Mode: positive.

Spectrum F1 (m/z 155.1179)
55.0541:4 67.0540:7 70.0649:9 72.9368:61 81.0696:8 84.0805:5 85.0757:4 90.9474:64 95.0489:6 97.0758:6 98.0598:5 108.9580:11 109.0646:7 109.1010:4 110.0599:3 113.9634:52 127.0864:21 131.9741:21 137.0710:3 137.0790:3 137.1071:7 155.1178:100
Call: Best ion formula, uncertain: C8H15N2O+. This spectrum alone may not be enough to confirm it. Some main peaks are unassigned, so the spectrum may be mixed. Retention 1.3 min.

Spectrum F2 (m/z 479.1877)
88.8932:2 98.0598:4[C5H8NO+] 126.0547:31[C6H8NO2+] 127.0390:3 138.0547:100[C7H8NO2+] 144.0652:23[C6H10NO3+] 168.0653:43[C8H10NO3+] 186.0759:55[C8H12NO4+] 204.0864:99[C8H14NO5+] 276.1077:6[C11H18NO7+] 354.3204:2
Call: [M+H-H2O]+ of C19H32N2O13; probably (NAG)(NAM)-None, CC(=O)NC1C(OC2C(CO)OC(O)C(NC(C)=O)C2OC(C)C(=O)O)OC(CO)C(O)C1O or a near isomer. Likely class: Organooxygen compounds. (p = 0.82). Retention 1.3 min.
Chance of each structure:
- (NAG)(NAM)-None, CC(=O)NC1C(OC2C(CO)OC(O)C(NC(C)=O)C2OC(C)C(=O)O)OC(CO)C(O)C1O as [M+H-H2O]+ 0.48
- (NAG)(anNAM)-None, CC(=O)NC1C(OC2C3COC(O3)C(NC(C)=O)C2OC(C)C(=O)O)OC(CO)C(O)C1O as [M+H]+ 0.07
- beta-MurNAc-(1->4)-GlcpNAc, CC(=O)NC1C(O)OC(CO)C(OC2OC(CO)C(O)C(OC(C)C(=O)O)C2NC(C)=O)C1O as [M+H-H2O]+ 0.07
- CC(=O)NC1C(OC(=O)C(C)OC2C(O)C(CO)OC(O)C2NC(C)=O)OC(CO)C(O)C1O as [M+H-H2O]+ 0.03
- other 0.35

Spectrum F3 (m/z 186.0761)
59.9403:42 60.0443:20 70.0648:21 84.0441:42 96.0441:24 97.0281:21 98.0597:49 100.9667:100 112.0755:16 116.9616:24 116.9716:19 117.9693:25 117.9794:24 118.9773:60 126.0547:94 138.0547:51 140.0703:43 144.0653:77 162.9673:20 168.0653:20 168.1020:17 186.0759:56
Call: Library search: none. No confident formula. Neutral losses: H2O to 168.0653, C2H2O to 144.0653, CH2O2 to 140.0703, C2H4O2 to 126.0547. Fragments with one fitting formula: 168.0653 C8H10NO3+, 144.0653 C6H10NO3+, 140.0703 C7H10NO2+, 138.0547 C7H8NO2+, 126.0547 C6H8NO2+, 112.0755 C6H10NO+, 98.0597 C5H8NO+, 97.0281 C5H5O2+, 96.0441 C5H6NO+, 84.0441 C4H6NO+, 70.0648 C4H8N+, 60.0443 C2H6NO+. Possible markers: 84.0441 (glutamate or glutamine fragment), 70.0648 (proline immonium). Retention 1.3 min.

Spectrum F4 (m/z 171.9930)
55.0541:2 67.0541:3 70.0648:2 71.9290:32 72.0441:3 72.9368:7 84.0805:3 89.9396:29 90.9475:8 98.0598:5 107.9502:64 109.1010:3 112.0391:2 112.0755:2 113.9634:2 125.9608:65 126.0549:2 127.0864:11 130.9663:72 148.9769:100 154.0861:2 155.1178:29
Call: Likely inorganic or metal-containing ion. (p = 0.80). Retention 1.3 min.

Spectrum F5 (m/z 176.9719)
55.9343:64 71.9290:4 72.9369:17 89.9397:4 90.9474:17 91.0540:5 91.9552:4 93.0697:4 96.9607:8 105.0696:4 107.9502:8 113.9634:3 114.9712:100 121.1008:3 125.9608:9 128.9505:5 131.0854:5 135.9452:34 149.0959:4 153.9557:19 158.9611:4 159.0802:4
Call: Likely inorganic or metal-containing ion. (p = 0.80). Retention 1.3 min.

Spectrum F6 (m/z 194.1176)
58.0649:10[C3H8N+ loss of C8H8O2] 67.9458:5 82.9329:4 87.0437:5[C4H7O2+ loss of C7H9N] 105.0333:4[C7H5O+ loss of C4H11NO] 107.0489:9[C7H7O+ loss of C4H9NO] 107.0727:2 108.0805:9[C7H10N+ loss of C4H6O2] 119.9619:3 122.0961:10[C8H12N+ loss of C3H4O2] 135.0438:52[C8H7O2+ loss of C3H9N] 142.9779:19 147.9568:6 148.0754:8[C9H10NO+ loss of C2H6O] 148.1118:4[C10H14N+ loss of CH2O2] 152.0704:3[C8H10NO2+ loss of C3H6] 160.9887:3 165.0782:3 170.9728:13 176.0702:5 176.1068:7[C11H14NO+ loss of H2O] 194.1174:100[precursor]
Call: Likely formula C11H15NO2 ([M+H]+, ion C11H16NO2+). (p = 0.80). Retention 1.3 min.

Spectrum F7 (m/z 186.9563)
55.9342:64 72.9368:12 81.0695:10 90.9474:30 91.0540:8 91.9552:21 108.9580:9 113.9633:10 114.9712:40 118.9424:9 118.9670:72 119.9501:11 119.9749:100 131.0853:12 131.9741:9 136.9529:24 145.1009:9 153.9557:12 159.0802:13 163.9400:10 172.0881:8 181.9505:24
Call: Likely inorganic or metal-containing ion. (p = 0.80). Retention 1.4 min.

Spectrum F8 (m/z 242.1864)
70.0648:6[C4H8N+ loss of C8H16N2O2] 72.0804:10[C4H10N+ loss of C8H14N2O2] 79.8742:2 85.0756:4[C4H9N2+ loss of C8H15NO2] 86.0597:5[C4H8NO+ loss of C8H16N2O] 98.0598:3[C5H8NO+ loss of C7H16N2O] 109.0646:3[C7H9O+ loss of C5H15N3O] 115.0862:21[C5H11N2O+ loss of C7H13NO] 128.1066:15[C7H14NO+ loss of C5H10N2O] 150.0549:3 156.1018:2[C8H14NO2+ loss of C4H10N2] 164.0705:2 168.0649:3 171.1488:7[C9H19N2O+ loss of C3H5NO] 182.0809:3 182.1283:5[C9H16N3O+ loss of C3H8O] 184.0963:3 197.9192:2 212.1748:3[C11H22N3O+ loss of CH2O] 224.0914:3 224.1270:3 242.1860:100[precursor]
Call: Best ion formula, uncertain: C12H24N3O2+. Likely class: Carboxylic acids and derivatives. (p = 0.59). Retention 1.4 min.

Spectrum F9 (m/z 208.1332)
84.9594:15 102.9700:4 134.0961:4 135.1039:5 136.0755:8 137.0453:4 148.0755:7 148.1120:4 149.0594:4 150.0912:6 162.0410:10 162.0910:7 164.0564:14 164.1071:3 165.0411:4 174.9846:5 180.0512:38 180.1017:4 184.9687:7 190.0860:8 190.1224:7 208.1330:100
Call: Best ion formula, uncertain: C12H18NO2+. Retention 1.4 min.

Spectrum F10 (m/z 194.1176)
51.9399:34 85.9451:20 91.0540:19[C7H7+ loss of C4H9NO2] 94.0650:17[C6H8N+ loss of C5H8O2] 110.9769:22 112.0504:23 113.9634:21 119.0487:17[C8H7O+ loss of C3H9NO] 122.0962:26[C8H12N+ loss of C3H4O2] 126.9718:32 131.9508:26 136.0756:100[C8H10NO+ loss of C3H6O] 137.0596:32[C8H9O2+ loss of C3H7N] 144.9823:21 149.9613:44 150.0912:36[C9H12NO+ loss of C2H4O] 154.0859:18[C8H12NO2+ loss of C3H4] 164.0704:27[C9H10NO2+ loss of C2H6] 168.0654:18 172.9774:16 178.0860:51[C10H12NO2+ loss of CH4] 178.1224:35
Call: Likely formula C11H15NO2 ([M+H]+, ion C11H16NO2+). (p = 0.79). Retention 1.4 min.

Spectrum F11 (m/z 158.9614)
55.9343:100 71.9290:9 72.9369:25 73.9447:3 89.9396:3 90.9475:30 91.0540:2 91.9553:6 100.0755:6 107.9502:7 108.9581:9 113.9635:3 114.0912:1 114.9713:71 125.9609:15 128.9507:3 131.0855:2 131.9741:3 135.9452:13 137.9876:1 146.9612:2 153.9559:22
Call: Likely inorganic or metal-containing ion. (p = 0.80). Retention 1.4 min.

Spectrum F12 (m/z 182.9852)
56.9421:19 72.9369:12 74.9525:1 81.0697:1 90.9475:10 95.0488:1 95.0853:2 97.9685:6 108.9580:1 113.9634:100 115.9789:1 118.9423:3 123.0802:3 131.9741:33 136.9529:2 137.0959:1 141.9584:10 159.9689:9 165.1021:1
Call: Likely inorganic or metal-containing ion. (p = 0.80). Retention 1.4 min.

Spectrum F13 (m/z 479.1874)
81.9473:2 84.0441:4 98.0598:3 105.8627:2 119.9642:2 126.0547:21[C6H8NO2+] 138.0547:98[C7H8NO2+] 144.0653:19[C6H10NO3+] 168.0653:38[C8H10NO3+] 186.0759:44[C8H12NO4+] 204.0864:100[C8H14NO5+] 208.1246:2 228.8394:2 276.1071:5[C11H18NO7+] 346.8542:2
Call: [M+H-H2O]+ of C19H32N2O13; probably (NAG)(NAM)-None, CC(=O)NC1C(OC2C(CO)OC(O)C(NC(C)=O)C2OC(C)C(=O)O)OC(CO)C(O)C1O or a near isomer. Likely class: Organooxygen compounds. (p = 0.82). Retention 1.4 min.
Chance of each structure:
- (NAG)(NAM)-None, CC(=O)NC1C(OC2C(CO)OC(O)C(NC(C)=O)C2OC(C)C(=O)O)OC(CO)C(O)C1O as [M+H-H2O]+ 0.48
- (NAG)(anNAM)-None, CC(=O)NC1C(OC2C3COC(O3)C(NC(C)=O)C2OC(C)C(=O)O)OC(CO)C(O)C1O as [M+H]+ 0.07
- beta-MurNAc-(1->4)-GlcpNAc, CC(=O)NC1C(O)OC(CO)C(OC2OC(CO)C(O)C(OC(C)C(=O)O)C2NC(C)=O)C1O as [M+H-H2O]+ 0.07
- CC(=O)NC1C(OC(=O)C(C)OC2C(O)C(CO)OC(O)C2NC(C)=O)OC(CO)C(O)C1O as [M+H-H2O]+ 0.03
- other 0.35

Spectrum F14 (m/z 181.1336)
70.9416:4 72.0805:6[C4H10N+ loss of C6H7NO] 79.0539:5[C6H7+ loss of C4H10N2O] 91.0540:5[C7H7+ loss of C3H10N2O] 93.0696:12[C7H9+ loss of C3H8N2O] 107.0853:9[C8H11+ loss of C2H6N2O] 111.9681:31 116.9716:8 121.0645:7[C8H9O+ loss of C2H8N2] 121.1009:7[C9H13+ loss of CH4N2O] 122.0598:10[C7H8NO+ loss of C3H9N] 123.0632:4 129.9787:8 135.0803:7[C9H11O+ loss of CH6N2] 135.0915:6[C8H11N2+ loss of C2H6O] 135.1167:4 139.0753:5 150.1149:6[C9H14N2+•] 151.0865:5[C8H11N2O+ loss of C2H6] 152.0943:17[C8H12N2O+•] 163.0865:15 181.1333:100[precursor]
Call: Likely formula C10H16N2O ([M+H]+, ion C10H17N2O+). (p = 0.77). Retention 1.4 min.

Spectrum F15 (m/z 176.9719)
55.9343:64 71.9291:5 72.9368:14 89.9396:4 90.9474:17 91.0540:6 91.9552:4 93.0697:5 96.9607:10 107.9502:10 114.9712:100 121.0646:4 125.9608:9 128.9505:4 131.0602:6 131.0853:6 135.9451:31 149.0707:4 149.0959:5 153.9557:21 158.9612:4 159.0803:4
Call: Likely inorganic or metal-containing ion. (p = 0.80). Retention 1.4 min.

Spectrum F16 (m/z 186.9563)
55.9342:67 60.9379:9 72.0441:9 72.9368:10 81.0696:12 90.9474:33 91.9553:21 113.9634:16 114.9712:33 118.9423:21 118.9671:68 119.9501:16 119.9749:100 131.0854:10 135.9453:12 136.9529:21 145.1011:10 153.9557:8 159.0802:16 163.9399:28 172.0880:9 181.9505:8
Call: Likely inorganic or metal-containing ion. (p = 0.80). Retention 1.5 min.

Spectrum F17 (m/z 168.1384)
67.0540:2 69.0696:19[C5H9+ loss of C5H9NO] 70.0648:2[C4H8N+ loss of C6H10O] 80.0492:3[C5H6N+ loss of C5H12O] 82.0648:2[C5H8N+ loss of C5H10O] 84.9594:2 93.0696:3[C7H9+ loss of C3H9NO] 94.0649:5[C6H8N+ loss of C4H10O] 95.0488:2 95.0726:4 96.0440:2 98.0597:3[C5H8NO+ loss of C5H10] 108.0441:4 108.0805:3[C7H10N+ loss of C3H8O] 109.0519:3 110.0962:49[C7H12N+ loss of C3H6O] 122.0597:6 126.0547:16 140.0703:4 150.0547:8 150.0911:31 168.1380:100[precursor]
Call: Likely formula C10H17NO ([M+H]+, ion C10H18NO+). (p = 0.77). Retention 1.5 min.

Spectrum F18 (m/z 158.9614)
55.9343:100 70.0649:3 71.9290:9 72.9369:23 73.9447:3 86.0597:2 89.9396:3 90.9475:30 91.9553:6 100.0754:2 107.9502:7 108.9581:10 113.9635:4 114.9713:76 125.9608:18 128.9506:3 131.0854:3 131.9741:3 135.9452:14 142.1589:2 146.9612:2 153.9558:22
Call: Likely inorganic or metal-containing ion. (p = 0.80). Retention 1.5 min.

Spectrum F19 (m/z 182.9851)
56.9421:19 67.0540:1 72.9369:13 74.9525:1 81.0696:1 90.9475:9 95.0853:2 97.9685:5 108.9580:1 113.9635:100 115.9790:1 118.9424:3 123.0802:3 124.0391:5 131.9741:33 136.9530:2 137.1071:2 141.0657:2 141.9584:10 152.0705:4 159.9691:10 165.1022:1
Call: Likely inorganic or metal-containing ion. (p = 0.80). Retention 1.5 min.

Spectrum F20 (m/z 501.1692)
69.0735:2 92.9461:2 102.9359:2 107.0710:2 118.9481:2 225.0798:2 226.0679:6[C8H13NNaO5+] 244.0792:3[C8H15NNaO6+] 298.0894:10[C11H17NNaO7+] 409.7437:2 411.1364:3[C16H24N2NaO9+ loss of C3H6O3] 429.1472:18[C16H26N2NaO10+ loss of C3H4O2] 434.0550:2 501.1683:100[precursor]
Call: Likely (NAG)(anNAM)-None, CC(=O)NC1C(OC2C3COC(O3)C(NC(C)=O)C2OC(C)C(=O)O)OC(CO)C(O)C1O (C19H30N2O12, [M+Na]+). (p = 0.74). Retention 1.5 min.
Chance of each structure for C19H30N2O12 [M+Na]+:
- (NAG)(anNAM)-None, CC(=O)NC1C(OC2C3COC(O3)C(NC(C)=O)C2OC(C)C(=O)O)OC(CO)C(O)C1O 0.74
- other 0.26

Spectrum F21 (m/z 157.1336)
53.9389:11 55.0541:3[C4H7+ loss of C4H10N2O] 58.0650:3[C3H8N+ loss of C5H9NO] 69.0696:2[C5H9+ loss of C3H8N2O] 70.0649:3[C4H8N+ loss of C4H9NO] 70.9415:3 74.9373:2 85.0758:3[C4H9N2+ loss of C4H8O] 88.9521:3 92.9479:3 97.0282:2 97.0645:4[C6H9O+ loss of C2H8N2] 98.0962:5[C6H12N+ loss of C2H5NO] 111.0802:2[C7H11O+ loss of CH6N2] 111.0915:3[C6H11N2+ loss of C2H6O] 112.9760:8 115.0864:3[C5H11N2O+ loss of C3H6] 115.9638:3 133.9498:2 139.1228:21[C8H15N2+ loss of H2O] 142.0776:6 157.1335:100[precursor]
Call: Likely formula C8H16N2O ([M+H]+, ion C8H17N2O+). (p = 0.89). Retention 1.5 min.

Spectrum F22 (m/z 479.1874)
84.0441:4[C4H6NO+] 96.0441:2 98.0595:3 126.0547:27[C6H8NO2+] 138.0547:100[C7H8NO2+] 144.0653:21[C6H10NO3+] 168.0653:49[C8H10NO3+] 186.0759:48[C8H12NO4+] 204.0865:95[C8H14NO5+] 218.2003:2 276.1079:6[C11H18NO7+] 281.2422:2 286.0440:2 463.2329:2
Call: [M+H-H2O]+ of C19H32N2O13; probably (NAG)(NAM)-None, CC(=O)NC1C(OC2C(CO)OC(O)C(NC(C)=O)C2OC(C)C(=O)O)OC(CO)C(O)C1O or a near isomer. Likely class: Organooxygen compounds. (p = 0.82). Retention 1.5 min.
Chance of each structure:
- (NAG)(NAM)-None, CC(=O)NC1C(OC2C(CO)OC(O)C(NC(C)=O)C2OC(C)C(=O)O)OC(CO)C(O)C1O as [M+H-H2O]+ 0.48
- (NAG)(anNAM)-None, CC(=O)NC1C(OC2C3COC(O3)C(NC(C)=O)C2OC(C)C(=O)O)OC(CO)C(O)C1O as [M+H]+ 0.07
- beta-MurNAc-(1->4)-GlcpNAc, CC(=O)NC1C(O)OC(CO)C(OC2OC(CO)C(O)C(OC(C)C(=O)O)C2NC(C)=O)C1O as [M+H-H2O]+ 0.07
- CC(=O)NC1C(OC(=O)C(C)OC2C(O)C(CO)OC(O)C2NC(C)=O)OC(CO)C(O)C1O as [M+H-H2O]+ 0.03
- other 0.35

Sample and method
Acquired on: Orbitrap Fusion Lumos
Material: algal extract
Method: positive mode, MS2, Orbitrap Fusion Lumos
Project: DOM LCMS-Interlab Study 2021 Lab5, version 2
